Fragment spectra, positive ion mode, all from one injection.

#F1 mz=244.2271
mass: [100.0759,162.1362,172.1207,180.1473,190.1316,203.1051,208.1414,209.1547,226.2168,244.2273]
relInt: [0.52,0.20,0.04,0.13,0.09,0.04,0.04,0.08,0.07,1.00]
assignment: ["C5H10NO+",null,null,null,null,null,null,null,"C14H28NO+","C14H30NO2+ (precursor)"]
Call: Likely formula C14H29NO2 ([M+H]+, ion C14H30NO2+). (p = 0.74). RT 471 s.

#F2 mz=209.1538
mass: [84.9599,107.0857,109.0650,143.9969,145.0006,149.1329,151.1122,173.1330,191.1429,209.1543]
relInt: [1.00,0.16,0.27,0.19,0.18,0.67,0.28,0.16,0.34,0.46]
assignment: [null,"C8H11+","C7H9O+",null,null,"C11H17+","C10H15O+","C13H17+","C13H19O+","C13H21O2+ (precursor)"]
Call: Composition C13H21O2+; not identified further. (p = 1.00). RT 462 s.

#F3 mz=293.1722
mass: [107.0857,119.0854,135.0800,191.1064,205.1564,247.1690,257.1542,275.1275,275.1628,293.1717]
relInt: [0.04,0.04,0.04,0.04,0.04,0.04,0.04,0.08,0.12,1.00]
assignment: ["C8H11+","C9H11+","C9H11O+","C12H15O2+","C12H22NaO+",null,null,null,"C15H24NaO3+","C15H26NaO4+ (precursor)"]
Call: Tentative composition C15H26NaO4+. Likely class: Prenol lipids. (p = 0.81). RT 461 s.

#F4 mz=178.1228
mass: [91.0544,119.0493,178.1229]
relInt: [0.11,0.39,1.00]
assignment: ["C7H7+","C8H7O+","C11H16NO+ (precursor)"]
Call: Composition C11H16NO+; not identified further. (p = 1.00). RT 467 s.

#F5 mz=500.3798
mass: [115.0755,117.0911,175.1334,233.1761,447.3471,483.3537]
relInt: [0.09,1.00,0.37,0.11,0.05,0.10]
assignment: ["C6H11O2+","C6H13O2+","C9H19O3+","C12H25O4+",null,"C24H51O9+"]
Call: Likely PPG (8), CC(O)COC(C)COC(C)COC(C)COC(C)COC(C)COC(C)COC(C)CO (C24H50O9, [M+NH4]+). Likely class: Organooxygen compounds. (p = 0.77). RT 461 s.
Structure candidates for C24H50O9 [M+NH4]+, most likely first: PPG (8), CC(O)COC(C)COC(C)COC(C)COC(C)COC(C)COC(C)COC(C)CO, p=77%; OCCCOCCCOCCCOCCCOCCCOCCCOCCCOCCCO, p=5%; CC(O)COC(C)COC(C)COC(C)COCC(C)OCC(C)OCC(C)OCC(C)O, p=4%; something else, p=14%

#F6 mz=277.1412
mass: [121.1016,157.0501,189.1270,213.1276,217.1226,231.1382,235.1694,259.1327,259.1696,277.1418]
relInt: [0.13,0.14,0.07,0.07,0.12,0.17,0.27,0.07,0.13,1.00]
assignment: ["C9H13+","C7H9O4+","C13H17O+",null,"C14H17O2+",null,null,null,null,"C14H22NaO4+ (precursor)"]
Call: Composition C14H22NaO4+; not identified further. This ion alone may not settle the call. (p = 0.96). RT 468 s.

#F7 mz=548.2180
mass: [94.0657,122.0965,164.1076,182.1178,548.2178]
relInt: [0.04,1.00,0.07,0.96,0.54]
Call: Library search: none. Candidate ion formulas, none certain: C20H38NO16+, score 0.79; C33H30N3O5+, score 0.11. Assuming C20H38NO16+: main product ions: 182.1178 C10H16NO2+, 164.1076 C10H14NO+, 122.0965 C8H12N+, 94.0657 C6H8N+. RT 470 s.

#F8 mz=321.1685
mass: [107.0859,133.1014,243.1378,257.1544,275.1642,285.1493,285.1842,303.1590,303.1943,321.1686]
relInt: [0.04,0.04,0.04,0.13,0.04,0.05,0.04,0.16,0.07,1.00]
assignment: ["C8H11+","C10H13+","C16H19O2+","C17H21O2+","C17H23O3+","C18H21O3+",null,"C18H23O4+",null,"C18H25O5+ (precursor)"]
Call: Tentative composition C18H25O5+. (p = 0.62). RT 463 s.

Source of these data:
Source given for the study: environmental samples
MS platform: Q-Exactive
Preparation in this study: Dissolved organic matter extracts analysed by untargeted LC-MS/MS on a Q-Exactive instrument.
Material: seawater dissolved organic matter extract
Method: Q-Exactive LC-MS/MS
Project: DOM Scripps Pier - 02162016
MassIVE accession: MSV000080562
